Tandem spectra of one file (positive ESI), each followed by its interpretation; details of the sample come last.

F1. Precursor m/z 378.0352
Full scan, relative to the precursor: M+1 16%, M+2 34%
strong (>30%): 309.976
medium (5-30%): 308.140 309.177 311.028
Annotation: Likely inorganic or metal-containing ion. A better scan would help confirm this. Confidence 0.78. RT = 417 s CE 35.

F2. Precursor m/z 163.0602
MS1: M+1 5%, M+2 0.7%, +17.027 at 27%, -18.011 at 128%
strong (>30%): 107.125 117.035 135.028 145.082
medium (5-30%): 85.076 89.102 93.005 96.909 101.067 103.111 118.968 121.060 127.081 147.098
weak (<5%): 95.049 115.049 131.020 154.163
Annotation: Precursor loses C2H4 to 135.028. Ion formula probably C6H11O5+. A better scan would help confirm this. Some main peaks are unassigned, so the spectrum may be mixed. RT = 417 s CE 35.

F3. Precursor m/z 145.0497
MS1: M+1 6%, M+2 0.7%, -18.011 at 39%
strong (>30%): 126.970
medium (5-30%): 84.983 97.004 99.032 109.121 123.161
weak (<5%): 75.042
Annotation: Ion formula probably C6H9O4+. A better scan would help confirm this. Some main peaks are unassigned, so the spectrum may be mixed. RT = 416 s CE 35.

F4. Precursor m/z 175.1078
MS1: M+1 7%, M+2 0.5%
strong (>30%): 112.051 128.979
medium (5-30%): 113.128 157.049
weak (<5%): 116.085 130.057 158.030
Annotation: Ion formula probably C7H15N2O3+. A better scan would help confirm this. Confidence 0.76. RT = 420 s CE 35.
Possible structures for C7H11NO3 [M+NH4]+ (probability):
ethyl (3R)-4-cyano-3-hydroxybutanoate, CCOC(=O)CC(O)CC#N, p=0.11
other, p=0.89

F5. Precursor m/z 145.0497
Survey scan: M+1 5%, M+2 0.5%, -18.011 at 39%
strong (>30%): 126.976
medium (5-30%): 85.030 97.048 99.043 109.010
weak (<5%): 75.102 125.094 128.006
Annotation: Precursor loses CH2O2 to 99.043. Ion formula probably C6H9O4+. Some main peaks are unassigned, so the spectrum may be mixed. RT = 418 s CE 35.

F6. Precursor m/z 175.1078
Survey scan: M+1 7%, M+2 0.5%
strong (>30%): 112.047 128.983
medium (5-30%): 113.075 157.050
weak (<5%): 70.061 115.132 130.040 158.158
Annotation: Ion formula probably C7H15N2O3+. A better scan would help confirm this. Some main peaks are unassigned, so the spectrum may be mixed. RT = 418 s CE 35.

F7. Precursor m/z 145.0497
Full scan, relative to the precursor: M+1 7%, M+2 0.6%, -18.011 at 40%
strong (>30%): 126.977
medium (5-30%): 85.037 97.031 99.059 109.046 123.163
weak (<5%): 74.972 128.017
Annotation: Ion formula probably C6H9O4+. A better scan would help confirm this. Some main peaks are unassigned, so the spectrum may be mixed. RT = 420 s CE 35.

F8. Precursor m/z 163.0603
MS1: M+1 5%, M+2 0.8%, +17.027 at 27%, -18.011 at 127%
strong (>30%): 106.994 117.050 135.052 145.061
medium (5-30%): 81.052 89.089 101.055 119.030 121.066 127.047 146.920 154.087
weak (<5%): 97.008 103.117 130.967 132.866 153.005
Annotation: Ion formula probably C6H11O5+. A better scan would help confirm this. Some main peaks are unassigned, so the spectrum may be mixed. RT = 419 s CE 35.

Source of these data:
Listed for the study as a whole: Jatropha curcas, blank sample
Instrument: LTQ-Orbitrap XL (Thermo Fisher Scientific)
This injection: isolate: KDRI2022_SE15_JC0003; dev stage: stage 3; organism: Jatropha curcas
Project: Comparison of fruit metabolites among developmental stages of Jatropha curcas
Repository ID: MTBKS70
